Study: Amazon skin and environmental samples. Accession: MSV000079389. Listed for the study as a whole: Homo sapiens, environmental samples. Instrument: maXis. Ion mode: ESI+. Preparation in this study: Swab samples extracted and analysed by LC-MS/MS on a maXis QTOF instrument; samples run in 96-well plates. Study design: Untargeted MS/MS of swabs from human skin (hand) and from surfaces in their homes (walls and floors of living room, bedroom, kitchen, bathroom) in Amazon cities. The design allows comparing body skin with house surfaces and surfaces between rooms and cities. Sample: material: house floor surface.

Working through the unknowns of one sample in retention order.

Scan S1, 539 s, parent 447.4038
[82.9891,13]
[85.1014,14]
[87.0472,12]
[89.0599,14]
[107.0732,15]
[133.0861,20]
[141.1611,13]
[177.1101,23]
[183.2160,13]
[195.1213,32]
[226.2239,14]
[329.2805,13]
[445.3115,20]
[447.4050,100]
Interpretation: Ion formula probably C26H55O5+. A better scan would help confirm this. Much of the strong signal is not assigned to this ion.

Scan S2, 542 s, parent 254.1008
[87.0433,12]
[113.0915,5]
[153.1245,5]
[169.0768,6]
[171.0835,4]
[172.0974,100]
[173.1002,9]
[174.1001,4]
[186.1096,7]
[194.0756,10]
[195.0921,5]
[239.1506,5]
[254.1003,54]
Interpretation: C10H17NNaO5+; most likely C10H17NO5 as [M+Na]+. No structure assigned. A better scan would help confirm this.
Structure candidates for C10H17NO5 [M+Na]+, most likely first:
  2-[acetyl(2-acetyloxyethyl)amino]ethyl acetate, CC(=O)OCCN(CCOC(C)=O)C(C)=O (28%)
  CC(=O)OC1CN2CCC(O)C2C(O)C1O (5%)
  (2-acetamido-3-acetyloxy-2-methylpropyl) acetate, CC(=O)NC(C)(COC(C)=O)COC(C)=O (4%)
  CC(=O)OC1CCN2CC(O)C(O)C(O)C12 (3%)
  other (60%)

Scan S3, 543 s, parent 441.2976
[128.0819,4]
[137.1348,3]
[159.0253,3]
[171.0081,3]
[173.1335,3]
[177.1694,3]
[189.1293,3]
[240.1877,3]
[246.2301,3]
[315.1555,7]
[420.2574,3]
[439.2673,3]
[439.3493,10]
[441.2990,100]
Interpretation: Ion formula probably C26H42NaO4+.

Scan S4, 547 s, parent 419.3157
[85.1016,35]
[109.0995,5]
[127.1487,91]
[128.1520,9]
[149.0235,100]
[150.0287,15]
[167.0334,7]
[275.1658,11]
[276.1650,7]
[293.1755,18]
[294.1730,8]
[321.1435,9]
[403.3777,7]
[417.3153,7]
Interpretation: Tentatively Diisononyl phthalate, CC(C)CCCCCCOC(=O)c1ccccc1C(=O)OCCCCCCC(C)C or a related isomer (C26H42O4, [M+H]+).
Structure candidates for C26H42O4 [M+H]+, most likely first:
  Diisononyl phthalate, CC(C)CCCCCCOC(=O)c1ccccc1C(=O)OCCCCCCC(C)C (42%)
  Bis(3,5,5-trimethylhexyl) phthalate, CC(CCOC(=O)c1ccccc1C(=O)OCCC(C)CC(C)(C)C)CC(C)(C)C (6%)
  Di(2,6-dimethyl-4-heptyl) phthalate, CC(C)CC(CC(C)C)OC(=O)c1ccccc1C(=O)OC(CC(C)C)CC(C)C (3%)
  bis(4,6-dimethylheptyl) benzene-1,2-dicarboxylate, CC(C)CC(C)CCCOC(=O)c1ccccc1C(=O)OCCCC(C)CC(C)C (3%)
  other (46%)

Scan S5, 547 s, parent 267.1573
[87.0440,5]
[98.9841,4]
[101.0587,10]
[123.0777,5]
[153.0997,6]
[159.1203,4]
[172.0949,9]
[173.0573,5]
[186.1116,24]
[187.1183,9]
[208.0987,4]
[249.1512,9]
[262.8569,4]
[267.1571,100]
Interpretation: Ion formula probably C13H24NaO4+. The call may need more than this one scan.

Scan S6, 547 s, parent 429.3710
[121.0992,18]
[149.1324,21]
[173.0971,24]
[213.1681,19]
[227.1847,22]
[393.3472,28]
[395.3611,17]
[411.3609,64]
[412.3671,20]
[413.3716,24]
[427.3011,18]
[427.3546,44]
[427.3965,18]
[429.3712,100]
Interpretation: Mass differences fit H2O to 411.3609. The ion is C29H49O2+. A better scan would help confirm this.

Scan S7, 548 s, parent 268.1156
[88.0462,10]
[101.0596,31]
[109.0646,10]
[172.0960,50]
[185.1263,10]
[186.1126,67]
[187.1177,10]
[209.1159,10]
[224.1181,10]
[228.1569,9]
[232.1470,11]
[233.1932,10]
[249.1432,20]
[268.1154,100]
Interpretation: Ion formula probably C11H19NNaO5+. A better scan would help confirm this.
Structure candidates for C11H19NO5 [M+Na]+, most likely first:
  CC(=O)OCCCN(CCOC(C)=O)C(C)=O (in silico) (8%)
  CC(=O)OCCN1CCC(O)C1COC(C)=O (4%)
  other (88%)

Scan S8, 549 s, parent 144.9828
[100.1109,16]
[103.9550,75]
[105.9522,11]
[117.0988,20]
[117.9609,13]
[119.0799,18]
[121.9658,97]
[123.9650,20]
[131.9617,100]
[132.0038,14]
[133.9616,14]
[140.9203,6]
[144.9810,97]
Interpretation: Likely inorganic or metal-containing ion.

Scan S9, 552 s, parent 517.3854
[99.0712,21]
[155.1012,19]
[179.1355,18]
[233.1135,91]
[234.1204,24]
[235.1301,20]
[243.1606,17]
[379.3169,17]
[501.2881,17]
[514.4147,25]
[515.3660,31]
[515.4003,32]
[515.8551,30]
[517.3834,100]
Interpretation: No annotation.

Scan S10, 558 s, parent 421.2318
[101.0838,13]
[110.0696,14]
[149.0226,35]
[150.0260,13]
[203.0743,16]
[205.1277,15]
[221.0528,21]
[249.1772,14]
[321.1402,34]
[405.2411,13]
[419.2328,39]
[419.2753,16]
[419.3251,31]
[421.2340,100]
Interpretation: Ion formula probably C18H39NaO7P+. Much of the strong signal is not assigned to this ion.

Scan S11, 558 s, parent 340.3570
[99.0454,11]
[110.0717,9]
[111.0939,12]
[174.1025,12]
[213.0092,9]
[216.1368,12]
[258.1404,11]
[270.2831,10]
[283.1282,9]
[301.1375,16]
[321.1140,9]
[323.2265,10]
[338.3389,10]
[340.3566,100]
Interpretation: Ion formula probably C22H46NO+. A better scan would help confirm this.

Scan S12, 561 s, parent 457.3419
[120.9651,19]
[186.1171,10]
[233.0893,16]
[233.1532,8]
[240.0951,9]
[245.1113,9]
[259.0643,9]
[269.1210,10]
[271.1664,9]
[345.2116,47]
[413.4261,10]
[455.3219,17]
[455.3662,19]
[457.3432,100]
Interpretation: Ion formula probably C24H51NaO4P+.

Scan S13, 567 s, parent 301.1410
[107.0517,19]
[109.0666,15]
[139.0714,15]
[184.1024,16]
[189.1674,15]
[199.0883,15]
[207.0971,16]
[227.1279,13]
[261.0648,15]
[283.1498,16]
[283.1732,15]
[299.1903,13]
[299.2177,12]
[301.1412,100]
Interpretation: Ion formula probably C16H22NaO4+. A better scan would help confirm this. Much of the strong signal is not assigned to this ion.

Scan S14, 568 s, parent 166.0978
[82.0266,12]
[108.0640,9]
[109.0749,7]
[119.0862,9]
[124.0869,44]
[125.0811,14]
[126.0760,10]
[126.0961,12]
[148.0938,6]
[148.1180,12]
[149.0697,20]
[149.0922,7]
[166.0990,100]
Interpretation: Mass differences fit C2H2O to 124.0869. C8H12N3O+; most likely C8H11N3O as [M+H]+. No structure assigned.

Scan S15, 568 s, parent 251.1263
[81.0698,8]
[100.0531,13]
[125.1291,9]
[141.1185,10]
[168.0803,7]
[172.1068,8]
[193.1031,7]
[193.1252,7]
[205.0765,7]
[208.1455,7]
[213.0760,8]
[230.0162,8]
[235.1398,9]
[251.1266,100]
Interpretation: Ion formula probably C12H20NaO4+. A better scan would help confirm this.

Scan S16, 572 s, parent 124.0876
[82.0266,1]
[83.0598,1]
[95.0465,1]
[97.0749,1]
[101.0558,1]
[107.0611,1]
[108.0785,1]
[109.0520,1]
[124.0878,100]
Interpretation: Mass differences fit NH3 to 107.0611. Ion formula probably C6H10N3+.

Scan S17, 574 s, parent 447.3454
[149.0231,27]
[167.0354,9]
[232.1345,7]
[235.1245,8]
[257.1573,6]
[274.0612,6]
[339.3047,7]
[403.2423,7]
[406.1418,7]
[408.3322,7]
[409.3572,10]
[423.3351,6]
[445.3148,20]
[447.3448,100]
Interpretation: Ion formula probably C26H48NaO4+. This ion alone may not settle the call.

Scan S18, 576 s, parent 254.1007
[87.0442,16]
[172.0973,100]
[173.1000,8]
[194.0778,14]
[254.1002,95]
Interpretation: [M+Na]+ of C10H17NO5; best candidate, uncertain: 2-[acetyl(2-acetyloxyethyl)amino]ethyl acetate, CC(=O)OCCN(CCOC(C)=O)C(C)=O.
Structure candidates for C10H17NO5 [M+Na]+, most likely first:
  2-[acetyl(2-acetyloxyethyl)amino]ethyl acetate, CC(=O)OCCN(CCOC(C)=O)C(C)=O (63%)
  other (37%)

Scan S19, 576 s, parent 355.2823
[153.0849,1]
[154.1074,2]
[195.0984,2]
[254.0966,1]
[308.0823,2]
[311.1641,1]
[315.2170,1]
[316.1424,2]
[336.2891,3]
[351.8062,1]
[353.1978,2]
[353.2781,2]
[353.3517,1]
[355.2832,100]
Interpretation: Ion formula probably C19H40NaO4+. This ion alone may not settle the call.

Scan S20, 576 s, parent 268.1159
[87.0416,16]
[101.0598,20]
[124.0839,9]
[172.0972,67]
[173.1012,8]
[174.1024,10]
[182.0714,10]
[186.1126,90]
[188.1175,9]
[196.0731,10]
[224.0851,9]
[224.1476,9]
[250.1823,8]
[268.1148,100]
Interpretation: C11H19NNaO5+; most likely C11H19NO5 as [M+Na]+. No structure assigned. A better scan would help confirm this.
Structure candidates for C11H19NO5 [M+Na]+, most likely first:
  CC(=O)OCCCN(CCOC(C)=O)C(C)=O (in silico) (8%)
  CC(=O)OCCN1CCC(O)C1COC(C)=O (5%)
  other (87%)

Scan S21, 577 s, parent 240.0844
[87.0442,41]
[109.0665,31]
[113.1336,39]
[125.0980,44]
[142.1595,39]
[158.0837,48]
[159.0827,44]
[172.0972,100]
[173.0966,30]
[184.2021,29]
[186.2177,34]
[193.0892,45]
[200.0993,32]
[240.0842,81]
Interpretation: Low-mass fragments fit 172.0972 C8H14NO3+, 87.0442 C4H7O2+.

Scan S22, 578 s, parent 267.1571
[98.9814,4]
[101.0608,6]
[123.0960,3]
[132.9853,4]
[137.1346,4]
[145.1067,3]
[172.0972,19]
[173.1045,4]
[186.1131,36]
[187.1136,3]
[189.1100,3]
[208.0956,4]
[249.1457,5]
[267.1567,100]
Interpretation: Mass differences fit H2O to 249.1457. Low-mass fragments fit 101.0608 C5H9O2+. Formula candidates: C10H23N2O6+ (score 0.13, explains 43%).

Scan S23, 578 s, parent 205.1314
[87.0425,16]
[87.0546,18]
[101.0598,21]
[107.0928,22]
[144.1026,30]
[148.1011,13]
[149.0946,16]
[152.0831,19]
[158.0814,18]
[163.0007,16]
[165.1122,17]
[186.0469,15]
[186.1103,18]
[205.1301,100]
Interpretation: Ion formula probably C10H18N2NaO+. The call may need more than this one scan.

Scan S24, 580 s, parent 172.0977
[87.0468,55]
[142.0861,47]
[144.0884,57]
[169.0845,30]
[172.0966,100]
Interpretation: Mass differences fit CH2O to 142.0861. Ion formula probably C8H14NO3+. A better scan would help confirm this.

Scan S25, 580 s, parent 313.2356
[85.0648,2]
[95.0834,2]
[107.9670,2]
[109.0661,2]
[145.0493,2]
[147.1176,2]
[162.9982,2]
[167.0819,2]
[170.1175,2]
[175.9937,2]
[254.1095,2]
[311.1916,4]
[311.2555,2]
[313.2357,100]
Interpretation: Ion formula probably C18H33O4+. The call may need more than this one scan.

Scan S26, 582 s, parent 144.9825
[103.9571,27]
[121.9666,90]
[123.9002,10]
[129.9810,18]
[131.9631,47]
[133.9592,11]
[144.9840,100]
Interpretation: Likely inorganic or metal-containing ion.

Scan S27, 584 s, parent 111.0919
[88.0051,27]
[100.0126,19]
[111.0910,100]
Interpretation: The ion is C6H11N2+. A better scan would help confirm this.

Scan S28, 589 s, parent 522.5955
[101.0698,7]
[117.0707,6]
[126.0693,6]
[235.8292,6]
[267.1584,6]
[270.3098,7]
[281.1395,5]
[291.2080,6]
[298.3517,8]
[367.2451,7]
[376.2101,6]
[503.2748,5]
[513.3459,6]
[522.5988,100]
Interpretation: Ion formula probably C36H76N+. A better scan would help confirm this.

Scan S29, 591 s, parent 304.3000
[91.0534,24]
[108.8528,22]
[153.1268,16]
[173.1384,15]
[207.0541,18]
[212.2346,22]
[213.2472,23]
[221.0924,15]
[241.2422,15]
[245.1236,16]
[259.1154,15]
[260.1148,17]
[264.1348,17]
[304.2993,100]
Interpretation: Ion formula probably C21H38N+. Much of the strong signal is not assigned to this ion.
